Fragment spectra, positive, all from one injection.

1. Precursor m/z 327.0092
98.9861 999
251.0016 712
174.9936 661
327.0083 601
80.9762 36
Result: Tentative composition C9H19Cl3O4P+. It comes off at 40 s.

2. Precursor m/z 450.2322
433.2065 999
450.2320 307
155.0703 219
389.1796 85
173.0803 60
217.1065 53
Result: [M+NH4]+ of C20H32O10, probably 1,4,7,14,17,20-hexaoxacyclohexacosane-8,13,21,26-tetrone, O=C1CCCCC(=O)OCCOCCOC(=O)CCCCC(=O)OCCOCCO1. Class: Carboxylic acids and derivatives. Confidence 0.74. It comes off at 27 s.
Ranked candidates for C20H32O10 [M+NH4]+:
  1,4,7,14,17,20-hexaoxacyclohexacosane-8,13,21,26-tetrone, O=C1CCCCC(=O)OCCOCCOC(=O)CCCCC(=O)OCCOCCO1 0.74
  something else 0.26
Annotated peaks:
  155.0703: C8H11O3+
  433.2065: C20H33O10+ loss of NH3
  450.2320: C20H36NO10+ (precursor)

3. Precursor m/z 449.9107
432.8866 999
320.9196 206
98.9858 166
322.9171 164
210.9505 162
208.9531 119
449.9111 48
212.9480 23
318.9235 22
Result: Likely inorganic or metal-containing ion. Confidence 0.80. It comes off at 53 s.

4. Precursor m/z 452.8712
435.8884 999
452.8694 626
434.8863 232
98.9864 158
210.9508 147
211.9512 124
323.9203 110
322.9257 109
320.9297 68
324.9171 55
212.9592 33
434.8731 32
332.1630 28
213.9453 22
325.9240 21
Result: Likely inorganic or metal-containing ion. Confidence 0.80. It comes off at 51 s.

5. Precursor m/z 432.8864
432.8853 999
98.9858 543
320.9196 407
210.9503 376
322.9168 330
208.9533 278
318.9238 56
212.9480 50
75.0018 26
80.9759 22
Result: Likely inorganic or metal-containing ion. Confidence 0.80. It comes off at 48 s.

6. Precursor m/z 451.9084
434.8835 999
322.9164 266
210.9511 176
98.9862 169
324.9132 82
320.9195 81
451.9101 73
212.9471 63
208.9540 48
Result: Likely inorganic or metal-containing ion. Confidence 0.80. It comes off at 51 s.

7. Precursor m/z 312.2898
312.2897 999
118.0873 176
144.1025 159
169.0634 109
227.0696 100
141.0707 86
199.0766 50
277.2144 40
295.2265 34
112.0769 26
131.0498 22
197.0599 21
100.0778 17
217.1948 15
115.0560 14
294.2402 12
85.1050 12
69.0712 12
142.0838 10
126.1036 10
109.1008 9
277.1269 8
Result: Ion C19H38NO2+, likely [M+H]+ of C19H37NO2; structure open. It comes off at 47 s.

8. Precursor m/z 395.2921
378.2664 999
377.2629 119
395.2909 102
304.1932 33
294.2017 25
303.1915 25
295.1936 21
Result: Tentative composition C21H37N4O3+. What was isolated is the M+2 isotope of that ion. It comes off at 38 s.

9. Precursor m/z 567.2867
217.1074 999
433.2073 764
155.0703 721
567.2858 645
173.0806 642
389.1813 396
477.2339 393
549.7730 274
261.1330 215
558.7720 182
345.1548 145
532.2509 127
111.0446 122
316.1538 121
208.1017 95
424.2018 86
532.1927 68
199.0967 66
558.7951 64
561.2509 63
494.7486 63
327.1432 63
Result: Losses from the precursor: H2O + NH3 to 532.2509. By mass alone: 111.0446 C6H7O2+. No formula scored well. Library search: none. It comes off at 22 s.

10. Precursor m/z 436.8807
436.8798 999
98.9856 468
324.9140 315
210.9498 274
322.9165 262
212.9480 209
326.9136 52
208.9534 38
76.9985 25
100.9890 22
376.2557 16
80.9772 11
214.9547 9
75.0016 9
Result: Likely inorganic or metal-containing ion. Confidence 0.80. It comes off at 48 s.

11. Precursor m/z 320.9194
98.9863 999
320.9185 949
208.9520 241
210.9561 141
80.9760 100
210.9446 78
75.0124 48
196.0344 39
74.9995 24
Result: Likely inorganic or metal-containing ion. Confidence 0.80. It comes off at 50 s.

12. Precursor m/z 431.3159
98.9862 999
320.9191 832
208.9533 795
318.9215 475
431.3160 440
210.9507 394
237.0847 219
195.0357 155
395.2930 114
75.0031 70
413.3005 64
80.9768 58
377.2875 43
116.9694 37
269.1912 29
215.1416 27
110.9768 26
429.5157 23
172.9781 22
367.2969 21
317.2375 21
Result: Tentative composition C27H43O4+. This scan alone may not settle the call. Some main peaks are unassigned, so the spectrum may be mixed. It comes off at 45 s.

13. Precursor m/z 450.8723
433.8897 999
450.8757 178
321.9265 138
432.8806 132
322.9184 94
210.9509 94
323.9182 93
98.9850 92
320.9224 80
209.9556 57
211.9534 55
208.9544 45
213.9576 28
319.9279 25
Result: Ion formula C9H15Cl6NaO4P+; adduct and structure open. Another ion of the same compound would help confirm this. Some main peaks are unassigned, so the spectrum may be mixed. It comes off at 51 s.

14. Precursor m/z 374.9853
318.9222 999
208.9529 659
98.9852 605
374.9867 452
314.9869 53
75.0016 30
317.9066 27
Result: Likely inorganic or metal-containing ion. Confidence 0.80. It comes off at 55 s.

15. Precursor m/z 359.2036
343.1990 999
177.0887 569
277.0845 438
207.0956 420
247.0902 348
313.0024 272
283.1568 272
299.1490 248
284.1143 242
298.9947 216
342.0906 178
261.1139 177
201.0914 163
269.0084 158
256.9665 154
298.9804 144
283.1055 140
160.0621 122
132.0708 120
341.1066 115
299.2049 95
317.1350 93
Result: No formula scored well. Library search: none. It comes off at 33 s.

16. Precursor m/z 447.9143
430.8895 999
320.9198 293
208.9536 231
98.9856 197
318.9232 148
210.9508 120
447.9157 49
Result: Likely inorganic or metal-containing ion. Confidence 0.80. It comes off at 51 s.

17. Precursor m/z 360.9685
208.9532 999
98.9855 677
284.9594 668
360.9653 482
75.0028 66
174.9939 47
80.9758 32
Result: Likely inorganic or metal-containing ion. Confidence 0.80. It comes off at 43 s.

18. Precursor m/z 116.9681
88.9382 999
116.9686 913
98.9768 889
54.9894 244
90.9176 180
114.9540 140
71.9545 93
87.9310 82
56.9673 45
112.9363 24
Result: Likely inorganic or metal-containing ion. Confidence 0.80. It comes off at 6 s.

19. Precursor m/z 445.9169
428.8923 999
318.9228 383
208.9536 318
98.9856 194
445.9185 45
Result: [M+NH4]+ of C9H15Cl6O4P, probably Tris(1,3-dichloro-2-propyl) phosphate, O=P(OC(CCl)CCl)(OC(CCl)CCl)OC(CCl)CCl. Class: Organic phosphoric acids and derivatives. Confidence 0.74. It comes off at 53 s.
Ranked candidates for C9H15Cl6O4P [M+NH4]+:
  Tris(1,3-dichloro-2-propyl) phosphate, O=P(OC(CCl)CCl)(OC(CCl)CCl)OC(CCl)CCl 0.74
  tris(2,3-dichloropropyl) phosphate, O=P(OCC(Cl)CCl)(OCC(Cl)CCl)OCC(Cl)CCl 0.07
  something else 0.19
Annotated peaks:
  208.9536: C3H8Cl2O4P+
  428.8923: C9H16Cl6O4P+ loss of NH3
  445.9185: C9H19Cl6NO4P+ (precursor)

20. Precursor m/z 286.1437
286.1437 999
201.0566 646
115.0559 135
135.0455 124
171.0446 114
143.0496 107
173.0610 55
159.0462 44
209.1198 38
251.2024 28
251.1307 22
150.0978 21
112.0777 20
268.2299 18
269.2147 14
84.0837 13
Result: Tentative composition C17H20NO3+. The call may need more than this one scan. It comes off at 40 s.

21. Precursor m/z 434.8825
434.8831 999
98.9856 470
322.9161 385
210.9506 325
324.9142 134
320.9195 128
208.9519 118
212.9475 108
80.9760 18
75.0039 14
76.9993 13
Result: Likely inorganic or metal-containing ion. Confidence 0.80. It comes off at 45 s.

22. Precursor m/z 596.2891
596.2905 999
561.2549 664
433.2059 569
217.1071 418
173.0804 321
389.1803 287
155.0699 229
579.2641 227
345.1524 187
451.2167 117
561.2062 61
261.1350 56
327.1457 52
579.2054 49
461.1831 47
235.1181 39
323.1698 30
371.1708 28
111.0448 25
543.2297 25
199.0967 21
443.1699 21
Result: Tentative composition C26H46NO14+. Confidence 0.54. It comes off at 22 s.
Ranked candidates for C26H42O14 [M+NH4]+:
  O=C(O)CCCCC(=O)OCCOCCOC(=O)CCCCC(=O)OCCOCCOC(=O)CCCCC(=O)O (in silico) 0.22
  something else 0.78
Annotated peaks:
  155.0699: C8H11O3+
  173.0804: C8H13O4+
  217.1071: C10H17O5+
  235.1181: C10H19O6+
  261.1350: C12H21O6+
  323.1698: C14H27O8+
  327.1457: C16H23O7+
  371.1708: C18H27O8+
  389.1803: C18H29O9+
  451.2167: C20H35O11+
  561.2549: C26H41O13+ loss of H2O + NH3
  579.2641: C26H43O14+ loss of NH3
  596.2905: C26H46NO14+ (precursor)

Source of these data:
Species named by the depositors: Homo sapiens/Rattus norvegicus
Method: QTOF positive mode
Dataset: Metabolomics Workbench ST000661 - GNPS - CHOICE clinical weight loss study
